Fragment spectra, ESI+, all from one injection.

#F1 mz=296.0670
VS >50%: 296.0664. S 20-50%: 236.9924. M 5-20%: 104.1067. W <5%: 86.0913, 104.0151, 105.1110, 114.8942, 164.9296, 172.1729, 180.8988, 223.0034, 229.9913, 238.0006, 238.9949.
Losses from the precursor: C3H9N to 236.9924. Likely Glycero-3-phosphocholine, C[N+](C)(C)CCOP(=O)([O-])OCC(O)CO (C8H20NO6P, [M+K]+). Class: Glycerophospholipids. A better scan would help confirm this. Retention time: 16 s.
Ranked candidates for C8H20NO6P [M+K]+: Glycero-3-phosphocholine, C[N+](C)(C)CCOP(=O)([O-])OCC(O)CO 0.89; not listed 0.11

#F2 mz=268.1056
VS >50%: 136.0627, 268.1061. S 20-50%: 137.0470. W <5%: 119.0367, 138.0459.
Losses from the precursor: C5H8O4 to 136.0627. Likely Adenosine, Nc1ncnc2c1ncn2C1OC(CO)C(O)C1O (C10H13N5O4, [M+H]+). Class: Purine nucleosides. Retention time: 22 s.
Ranked candidates for C10H13N5O4 [M+H]+: Adenosine, Nc1ncnc2c1ncn2C1OC(CO)C(O)C1O 0.84; not listed 0.16

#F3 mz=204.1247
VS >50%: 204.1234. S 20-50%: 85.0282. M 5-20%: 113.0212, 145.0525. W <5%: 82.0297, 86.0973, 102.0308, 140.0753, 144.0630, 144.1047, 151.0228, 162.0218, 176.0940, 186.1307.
Losses from the precursor: C2H4 to 176.0940, C3H9N to 145.0525, C2H4O2 to 144.1047. Composition C9H18NO4+; not identified further. A better scan would help confirm this. Retention time: 23 s.

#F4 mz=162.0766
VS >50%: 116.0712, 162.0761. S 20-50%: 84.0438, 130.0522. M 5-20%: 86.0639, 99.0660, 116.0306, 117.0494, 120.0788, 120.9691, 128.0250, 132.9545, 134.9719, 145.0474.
Losses from the precursor: CH2O2 to 116.0712. Composition C6H12NO4+; not identified further. A better scan would help confirm this. Retention time: 24 s.

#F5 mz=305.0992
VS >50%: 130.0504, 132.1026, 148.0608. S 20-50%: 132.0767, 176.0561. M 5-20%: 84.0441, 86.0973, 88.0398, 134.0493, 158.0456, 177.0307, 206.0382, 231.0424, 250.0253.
Losses from the precursor: C5H7NO3 to 176.0561. Likely spaglumic acid, CC(=O)NC(CC(=O)O)C(=O)NC(CCC(=O)O)C(=O)O or a close isomer (C11H16N2O8, [M+H]+). Retention time: 24 s.
Ranked candidates for C11H16N2O8 [M+H]+: spaglumic acid, CC(=O)NC(CC(=O)O)C(=O)NC(CCC(=O)O)C(=O)O 0.22; CC(=O)NC(CC(=O)NC(CCC(=O)O)C(=O)O)C(=O)O 0.13; CC(=O)OC(=O)C(N)CCC(=O)OC(=O)C(N)CC(=O)O 0.04; not listed 0.61

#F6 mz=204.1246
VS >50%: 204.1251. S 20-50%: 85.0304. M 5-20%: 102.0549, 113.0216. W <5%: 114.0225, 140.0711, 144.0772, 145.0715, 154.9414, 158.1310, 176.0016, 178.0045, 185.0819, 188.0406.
Composition C9H18NO4+; not identified further. A better scan would help confirm this. Retention time: 25 s.

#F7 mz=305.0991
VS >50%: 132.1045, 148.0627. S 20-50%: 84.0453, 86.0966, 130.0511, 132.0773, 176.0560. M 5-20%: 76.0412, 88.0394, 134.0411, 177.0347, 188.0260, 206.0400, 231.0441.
Losses from the precursor: C5H7NO3 to 176.0560. Composition C11H17N2O8+; not identified further. Retention time: 25 s.

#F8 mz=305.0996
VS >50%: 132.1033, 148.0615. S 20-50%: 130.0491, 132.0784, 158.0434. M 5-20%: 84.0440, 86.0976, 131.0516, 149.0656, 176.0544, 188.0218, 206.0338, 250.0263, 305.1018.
Likely spaglumic acid, CC(=O)NC(CC(=O)O)C(=O)NC(CCC(=O)O)C(=O)O or a close isomer (C11H16N2O8, [M+H]+). Retention time: 26 s.
Ranked candidates for C11H16N2O8 [M+H]+: spaglumic acid, CC(=O)NC(CC(=O)O)C(=O)NC(CCC(=O)O)C(=O)O 0.22; CC(=O)NC(CC(=O)NC(CCC(=O)O)C(=O)O)C(=O)O 0.13; CC(=O)OC(=O)C(N)CCC(=O)OC(=O)C(N)CC(=O)O 0.04; not listed 0.61

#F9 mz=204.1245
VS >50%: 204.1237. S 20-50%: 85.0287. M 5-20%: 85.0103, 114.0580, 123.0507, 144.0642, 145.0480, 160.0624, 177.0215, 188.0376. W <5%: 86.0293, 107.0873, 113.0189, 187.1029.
Composition C9H18NO4+; not identified further. A better scan would help confirm this. Retention time: 26 s.

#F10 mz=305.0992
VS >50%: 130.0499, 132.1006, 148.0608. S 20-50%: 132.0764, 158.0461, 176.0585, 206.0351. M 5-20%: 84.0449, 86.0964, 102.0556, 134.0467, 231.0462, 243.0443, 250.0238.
Likely spaglumic acid, CC(=O)NC(CC(=O)O)C(=O)NC(CCC(=O)O)C(=O)O or a close isomer (C11H16N2O8, [M+H]+). Retention time: 27 s.
Ranked candidates for C11H16N2O8 [M+H]+: spaglumic acid, CC(=O)NC(CC(=O)O)C(=O)NC(CCC(=O)O)C(=O)O 0.22; CC(=O)NC(CC(=O)NC(CCC(=O)O)C(=O)O)C(=O)O 0.13; CC(=O)OC(=O)C(N)CCC(=O)OC(=O)C(N)CC(=O)O 0.04; not listed 0.61

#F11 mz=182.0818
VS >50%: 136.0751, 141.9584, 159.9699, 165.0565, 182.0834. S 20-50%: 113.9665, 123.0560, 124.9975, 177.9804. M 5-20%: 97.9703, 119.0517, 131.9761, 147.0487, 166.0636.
Losses from the precursor: NH3 to 165.0565. Composition C9H12NO3+; not identified further. Much of the strong signal is not assigned to this ion. Retention time: 28 s.

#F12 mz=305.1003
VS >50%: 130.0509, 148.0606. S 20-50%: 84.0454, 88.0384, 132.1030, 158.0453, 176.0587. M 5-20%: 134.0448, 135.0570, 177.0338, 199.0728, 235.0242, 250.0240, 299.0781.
Losses from the precursor: C5H7NO3 to 176.0587. Tentatively spaglumic acid, CC(=O)NC(CC(=O)O)C(=O)NC(CCC(=O)O)C(=O)O or a related isomer (C11H16N2O8, [M+H]+). Retention time: 28 s.
Ranked candidates for C11H16N2O8 [M+H]+: spaglumic acid, CC(=O)NC(CC(=O)O)C(=O)NC(CCC(=O)O)C(=O)O 0.21; CC(=O)NC(CC(=O)NC(CCC(=O)O)C(=O)O)C(=O)O 0.13; CC(=O)OC(=O)C(N)CCC(=O)OC(=O)C(N)CC(=O)O 0.04; not listed 0.62

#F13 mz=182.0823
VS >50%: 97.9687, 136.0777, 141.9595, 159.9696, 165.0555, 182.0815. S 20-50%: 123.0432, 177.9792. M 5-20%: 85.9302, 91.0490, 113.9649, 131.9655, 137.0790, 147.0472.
Losses from the precursor: NH3 to 165.0555, CH2O2 to 136.0777. Composition C9H12NO3+; not identified further. A better scan would help confirm this. Much of the strong signal is not assigned to this ion. Retention time: 29 s.

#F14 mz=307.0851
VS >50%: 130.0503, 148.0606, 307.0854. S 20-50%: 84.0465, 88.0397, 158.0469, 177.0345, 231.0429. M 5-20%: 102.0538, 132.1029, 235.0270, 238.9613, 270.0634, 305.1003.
Low-mass fragments fit 88.0397 C3H6NO2+. Retention time: 29 s.

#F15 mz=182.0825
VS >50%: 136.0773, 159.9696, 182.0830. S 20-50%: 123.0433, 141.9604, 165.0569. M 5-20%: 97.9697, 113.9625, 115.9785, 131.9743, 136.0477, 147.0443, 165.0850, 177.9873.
Losses from the precursor: NH3 to 165.0569, CH2O2 to 136.0773. Best structure, with high confidence: Tyrosine, NC(Cc1ccc(O)cc1)C(=O)O (C9H11NO3, [M+H]+). Retention time: 30 s.

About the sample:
Sample origin: Mus musculus
Mass spectrometer: maXis
Treatment: poly I:C, no Streptococcus
Material: brain
Data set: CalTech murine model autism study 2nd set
